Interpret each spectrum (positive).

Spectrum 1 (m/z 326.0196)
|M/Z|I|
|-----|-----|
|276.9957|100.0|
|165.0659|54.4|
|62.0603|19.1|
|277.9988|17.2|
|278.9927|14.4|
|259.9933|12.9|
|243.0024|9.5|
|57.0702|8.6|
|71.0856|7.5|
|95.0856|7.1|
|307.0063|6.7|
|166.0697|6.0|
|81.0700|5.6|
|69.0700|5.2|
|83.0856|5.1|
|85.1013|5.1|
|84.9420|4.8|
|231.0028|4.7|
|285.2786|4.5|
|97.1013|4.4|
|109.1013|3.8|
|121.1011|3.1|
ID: Fragments with one fitting formula: 95.0856 C7H11+, 85.1013 C6H13+, 83.0856 C6H11+, 81.0700 C6H9+, 71.0856 C5H11+, 69.0700 C5H9+, 62.0603 C2H8NO+, 57.0702 C4H9+. Elutes at 0.2 min.

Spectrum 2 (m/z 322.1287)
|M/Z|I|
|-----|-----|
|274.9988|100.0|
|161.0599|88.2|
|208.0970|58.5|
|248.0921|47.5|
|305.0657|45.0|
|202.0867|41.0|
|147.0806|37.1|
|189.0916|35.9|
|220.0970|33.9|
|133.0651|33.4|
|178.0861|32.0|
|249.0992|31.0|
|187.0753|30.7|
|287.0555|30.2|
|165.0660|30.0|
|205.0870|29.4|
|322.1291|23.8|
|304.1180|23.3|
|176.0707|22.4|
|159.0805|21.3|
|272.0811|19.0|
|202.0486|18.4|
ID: The ion is C16H20NO6+. Elutes at 2.5 min.
Peak formulas, by exact mass: 322.1291 precursor; 304.1180 C16H18NO5+; 249.0992 C13H15NO4+•; 248.0921 C13H14NO4+; 220.0970 C12H14NO3+; 208.0970 C11H14NO3+; 205.0870 C12H13O3+; 202.0867 C12H12NO2+; 189.0916 C12H13O2+; 187.0753 C12H11O2+; 178.0861 C10H12NO2+; 176.0707 C10H10NO2+; 161.0599 C10H9O2+; 159.0805 C11H11O+; 147.0806 C10H11O+; 133.0651 C9H9O+

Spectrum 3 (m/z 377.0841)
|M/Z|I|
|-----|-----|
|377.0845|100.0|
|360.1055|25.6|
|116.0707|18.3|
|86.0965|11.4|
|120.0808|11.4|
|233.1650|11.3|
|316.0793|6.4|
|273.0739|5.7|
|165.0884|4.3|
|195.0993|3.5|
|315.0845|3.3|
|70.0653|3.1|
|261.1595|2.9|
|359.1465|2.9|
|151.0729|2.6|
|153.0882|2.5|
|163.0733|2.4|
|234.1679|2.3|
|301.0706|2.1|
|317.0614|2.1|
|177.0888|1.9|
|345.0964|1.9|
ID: Fragments with one fitting formula: 120.0808 C8H10N+, 116.0707 C5H10NO2+, 86.0965 C5H12N+, 70.0653 C4H8N+. Commonly read as 120.0808 (phenylalanine immonium), 86.0965 (leucine or isoleucine immonium), though other structures fit. Elutes at 3.0 min.

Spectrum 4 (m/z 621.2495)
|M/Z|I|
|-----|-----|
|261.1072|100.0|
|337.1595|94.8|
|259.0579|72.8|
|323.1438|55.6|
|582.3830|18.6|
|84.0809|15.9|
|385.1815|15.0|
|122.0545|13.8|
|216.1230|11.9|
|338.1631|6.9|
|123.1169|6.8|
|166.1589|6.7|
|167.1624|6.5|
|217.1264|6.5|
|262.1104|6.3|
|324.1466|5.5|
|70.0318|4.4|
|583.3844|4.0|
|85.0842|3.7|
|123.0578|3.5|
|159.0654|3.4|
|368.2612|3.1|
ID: Fragments with one fitting formula: 166.1589 C11H20N+, 123.1169 C9H15+, 84.0809 C5H10N+. Commonly read as 84.0809 (lysine or pipecolate immonium), though other structures fit. Elutes at 3.4 min.

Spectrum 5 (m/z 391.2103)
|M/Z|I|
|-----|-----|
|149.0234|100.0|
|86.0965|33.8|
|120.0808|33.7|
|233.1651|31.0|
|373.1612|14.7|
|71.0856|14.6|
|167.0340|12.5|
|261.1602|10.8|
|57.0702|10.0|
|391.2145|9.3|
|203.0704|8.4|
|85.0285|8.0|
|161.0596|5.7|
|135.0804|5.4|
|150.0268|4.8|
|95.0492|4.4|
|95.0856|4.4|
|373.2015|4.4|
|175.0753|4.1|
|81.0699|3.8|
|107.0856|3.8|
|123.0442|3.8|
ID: Fragments with one fitting formula: 135.0804 C9H11O+, 120.0808 C8H10N+, 86.0965 C5H12N+, 85.0285 C4H5O2+, 71.0856 C5H11+, 57.0702 C4H9+. Commonly read as 120.0808 (phenylalanine immonium), 86.0965 (leucine or isoleucine immonium), though other structures fit. Elutes at 3.7 min.

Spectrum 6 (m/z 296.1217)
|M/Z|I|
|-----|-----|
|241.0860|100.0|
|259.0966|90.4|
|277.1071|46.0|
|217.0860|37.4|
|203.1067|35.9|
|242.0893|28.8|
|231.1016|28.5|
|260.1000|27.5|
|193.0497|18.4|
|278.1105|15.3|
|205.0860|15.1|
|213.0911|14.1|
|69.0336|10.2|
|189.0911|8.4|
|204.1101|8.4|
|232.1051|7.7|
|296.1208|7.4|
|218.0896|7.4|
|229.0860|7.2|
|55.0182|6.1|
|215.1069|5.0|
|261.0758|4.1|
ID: Fragments with one fitting formula: 69.0336 C4H5O+, 55.0182 C3H3O+. Elutes at 3.7 min.

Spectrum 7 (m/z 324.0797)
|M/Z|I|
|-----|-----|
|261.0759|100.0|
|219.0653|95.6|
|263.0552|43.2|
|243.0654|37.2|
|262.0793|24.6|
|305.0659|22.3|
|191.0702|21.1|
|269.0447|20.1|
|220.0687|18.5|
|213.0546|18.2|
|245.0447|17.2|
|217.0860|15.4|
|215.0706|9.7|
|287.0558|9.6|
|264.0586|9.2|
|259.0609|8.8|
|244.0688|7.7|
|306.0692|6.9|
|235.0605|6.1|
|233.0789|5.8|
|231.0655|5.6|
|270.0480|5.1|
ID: Probably not a sample metabolite as such: calcium adduct ion, CaC10H22NO6S+. Elutes at 4.0 min.

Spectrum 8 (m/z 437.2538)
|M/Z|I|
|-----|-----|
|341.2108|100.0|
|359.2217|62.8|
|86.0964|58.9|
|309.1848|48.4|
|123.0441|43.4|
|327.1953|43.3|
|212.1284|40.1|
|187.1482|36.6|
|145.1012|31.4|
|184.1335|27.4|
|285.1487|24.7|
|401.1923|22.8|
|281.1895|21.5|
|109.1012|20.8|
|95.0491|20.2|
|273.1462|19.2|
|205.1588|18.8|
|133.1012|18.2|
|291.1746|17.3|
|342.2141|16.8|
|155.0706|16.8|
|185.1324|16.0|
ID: Fragments with one fitting formula: 155.0706 C8H11O3+, 145.1012 C11H13+, 133.1012 C10H13+, 123.0441 C7H7O2+, 109.1012 C8H13+, 95.0491 C6H7O+, 86.0964 C5H12N+. Commonly read as 86.0964 (leucine or isoleucine immonium), though other structures fit. Elutes at 4.4 min.

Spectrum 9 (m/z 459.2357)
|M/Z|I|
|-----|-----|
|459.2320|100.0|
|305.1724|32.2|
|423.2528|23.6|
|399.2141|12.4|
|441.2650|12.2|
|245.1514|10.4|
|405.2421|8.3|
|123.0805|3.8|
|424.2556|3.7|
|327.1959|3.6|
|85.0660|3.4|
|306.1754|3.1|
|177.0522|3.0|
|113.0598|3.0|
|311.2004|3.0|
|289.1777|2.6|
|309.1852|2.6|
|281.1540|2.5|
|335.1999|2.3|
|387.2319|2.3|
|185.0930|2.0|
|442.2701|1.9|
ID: Precursor loses C2H4O2 to 399.2141. Fragments with one fitting formula: 123.0805 C8H11O+, 113.0598 C6H9O2+. Elutes at 4.4 min.

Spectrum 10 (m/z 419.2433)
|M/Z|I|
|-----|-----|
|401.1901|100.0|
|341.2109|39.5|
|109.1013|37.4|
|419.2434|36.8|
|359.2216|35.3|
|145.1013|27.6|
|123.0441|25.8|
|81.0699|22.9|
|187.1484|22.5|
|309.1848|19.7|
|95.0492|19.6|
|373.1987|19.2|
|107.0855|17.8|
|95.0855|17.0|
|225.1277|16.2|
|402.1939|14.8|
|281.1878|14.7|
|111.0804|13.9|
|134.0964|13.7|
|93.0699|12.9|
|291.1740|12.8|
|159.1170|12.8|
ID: The ion is C24H35O6+. This scan alone may not settle the call. Elutes at 5.1 min.
Ranked candidates for C24H34O6 [M+H]+: Skeletocutin E, CC1=C(CCCCCCCCCCCCCCC2=C(C)C(=O)OC2=O)C(=O)OC1=O: 0.07; CC(C)C1=CC23CCC4C(C)(C(=O)O)CCCC4(C)C2CC1C(C(=O)O)C3C(=O)O: 0.04; none of these: 0.89
Peak formulas, by exact mass: 419.2434 precursor; 359.2216 C22H31O4+; 341.2109 C22H29O3+; 309.1848 C21H25O2+; 291.1740 C21H23O+; 225.1277 C16H17O+; 187.1484 C14H19+; 159.1170 C12H15+; 145.1013 C11H13+; 123.0441 C7H7O2+; 111.0804 C7H11O+; 109.1013 C8H13+; 107.0855 C8H11+; 95.0855 C7H11+; 95.0492 C6H7O+; 93.0699 C7H9+; 81.0699 C6H9+

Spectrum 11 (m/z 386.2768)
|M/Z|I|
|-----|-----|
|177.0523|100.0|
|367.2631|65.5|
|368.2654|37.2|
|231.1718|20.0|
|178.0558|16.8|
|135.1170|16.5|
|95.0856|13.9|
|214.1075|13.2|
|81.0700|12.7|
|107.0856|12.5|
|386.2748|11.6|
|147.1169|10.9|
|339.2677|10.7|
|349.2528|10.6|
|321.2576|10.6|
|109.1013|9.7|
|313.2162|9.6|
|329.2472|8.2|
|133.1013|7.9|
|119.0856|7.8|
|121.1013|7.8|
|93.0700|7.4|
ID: Best ion formula, uncertain: C25H37O3+. The selected precursor is its M+1 isotope peak. Elutes at 6.0 min.

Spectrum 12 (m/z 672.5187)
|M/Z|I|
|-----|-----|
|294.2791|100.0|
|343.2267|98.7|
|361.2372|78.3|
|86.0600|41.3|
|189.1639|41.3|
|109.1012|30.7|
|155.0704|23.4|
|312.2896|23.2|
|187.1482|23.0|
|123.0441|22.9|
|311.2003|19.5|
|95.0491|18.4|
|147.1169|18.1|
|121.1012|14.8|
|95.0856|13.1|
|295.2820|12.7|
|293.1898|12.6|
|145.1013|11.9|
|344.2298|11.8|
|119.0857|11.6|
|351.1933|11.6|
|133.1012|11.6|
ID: Ranked ion formulas (unconfirmed): C41H70NO6+ (93% of fragment height). If C41H70NO6+: peaks explained: 361.2372 C22H33O4+, 343.2267 C22H31O3+, 312.2896 C19H38NO2+, 311.2003 C21H27O2+, 294.2791 C19H36NO+, 293.1898 C21H25O+, 189.1639 C14H21+, 187.1482 C14H19+, 155.0704 C8H11O3+, 147.1169 C11H15+, 145.1013 C11H13+, 133.1012 C10H13+, 123.0441 C7H7O2+, 119.0857 C9H11+, 109.1012 C8H13+, 95.0856 C7H11+, 95.0491 C6H7O+. Elutes at 6.1 min.

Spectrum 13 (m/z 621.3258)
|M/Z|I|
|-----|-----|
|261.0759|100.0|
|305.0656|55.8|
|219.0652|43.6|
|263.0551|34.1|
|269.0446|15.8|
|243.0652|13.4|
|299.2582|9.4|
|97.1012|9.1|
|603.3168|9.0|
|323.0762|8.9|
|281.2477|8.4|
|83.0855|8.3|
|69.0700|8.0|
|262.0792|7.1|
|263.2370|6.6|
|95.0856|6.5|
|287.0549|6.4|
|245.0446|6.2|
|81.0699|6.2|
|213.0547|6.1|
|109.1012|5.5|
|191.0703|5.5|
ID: Ranked ion formulas (unconfirmed): C33H49O11+ (96% of fragment height). If right, neutral C33H48O11, [M+H]+. If C33H49O11+: fragments: 603.3168 C33H47O10+, 323.0762 C15H15O8+, 305.0656 C15H13O7+, 299.2582 C18H35O3+, 287.0549 C15H11O6+, 281.2477 C18H33O2+, 269.0446 C15H9O5+, 263.2370 C18H31O+, 263.0551 C13H11O6+, 261.0759 C14H13O5+, 245.0446 C13H9O5+, 243.0652 C14H11O4+, 219.0652 C12H11O4+, 213.0547 C13H9O3+, 191.0703 C11H11O3+, 109.1012 C8H13+, 97.1012 C7H13+, 95.0856 C7H11+, 83.0855 C6H11+, 81.0699 C6H9+, 69.0700 C5H9+. Elutes at 6.9 min.

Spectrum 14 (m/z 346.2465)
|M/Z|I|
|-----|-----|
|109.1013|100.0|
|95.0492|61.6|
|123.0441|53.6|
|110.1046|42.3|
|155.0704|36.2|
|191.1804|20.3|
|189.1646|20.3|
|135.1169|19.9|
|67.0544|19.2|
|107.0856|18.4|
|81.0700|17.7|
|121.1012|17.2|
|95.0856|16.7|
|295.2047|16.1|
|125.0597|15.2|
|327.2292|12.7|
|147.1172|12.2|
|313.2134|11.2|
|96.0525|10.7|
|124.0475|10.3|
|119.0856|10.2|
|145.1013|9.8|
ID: Best ion formula, uncertain: C22H33O3+. The selected precursor is its M+1 isotope peak. Elutes at 7.1 min.

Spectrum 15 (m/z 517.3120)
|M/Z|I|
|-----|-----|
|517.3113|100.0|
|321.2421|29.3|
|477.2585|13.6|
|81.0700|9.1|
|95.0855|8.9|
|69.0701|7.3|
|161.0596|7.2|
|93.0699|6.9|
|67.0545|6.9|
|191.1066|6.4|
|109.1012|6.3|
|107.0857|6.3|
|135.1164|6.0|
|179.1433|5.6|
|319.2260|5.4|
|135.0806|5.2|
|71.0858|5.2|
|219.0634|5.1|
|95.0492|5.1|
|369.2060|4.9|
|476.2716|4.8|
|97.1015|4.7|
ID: Fragments with one fitting formula: 135.1164 C10H15+, 135.0806 C9H11O+, 109.1012 C8H13+, 107.0857 C8H11+, 97.1015 C7H13+, 95.0855 C7H11+, 95.0492 C6H7O+, 93.0699 C7H9+, 81.0700 C6H9+, 71.0858 C5H11+, 69.0701 C5H9+, 67.0545 C5H7+. Elutes at 7.3 min.

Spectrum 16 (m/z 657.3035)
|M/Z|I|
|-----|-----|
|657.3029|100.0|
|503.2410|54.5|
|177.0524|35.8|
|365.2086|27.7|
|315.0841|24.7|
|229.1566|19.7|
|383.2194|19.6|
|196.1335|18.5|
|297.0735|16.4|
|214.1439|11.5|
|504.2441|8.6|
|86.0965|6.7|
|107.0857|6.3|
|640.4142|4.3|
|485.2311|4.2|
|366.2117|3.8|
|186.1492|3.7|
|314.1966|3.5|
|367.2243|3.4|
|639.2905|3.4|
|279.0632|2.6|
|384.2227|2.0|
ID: Fragments with one fitting formula: 107.0857 C8H11+, 86.0965 C5H12N+. Elutes at 7.4 min.

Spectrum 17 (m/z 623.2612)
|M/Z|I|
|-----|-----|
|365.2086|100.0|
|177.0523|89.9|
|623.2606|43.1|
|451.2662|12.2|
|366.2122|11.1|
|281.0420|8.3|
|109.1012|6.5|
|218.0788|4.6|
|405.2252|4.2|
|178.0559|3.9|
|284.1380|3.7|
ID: Ranked ion formulas (unconfirmed): C28H44N2NaO10S+ (95% of fragment height). Fragments with one fitting formula: 109.1012 C8H13+. Elutes at 7.6 min.

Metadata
Sample origin: Alternaria
Instrument: Q Exactive
Sample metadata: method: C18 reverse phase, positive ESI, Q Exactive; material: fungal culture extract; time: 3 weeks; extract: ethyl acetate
Project: Chemical and Genetic Fungal Diversity
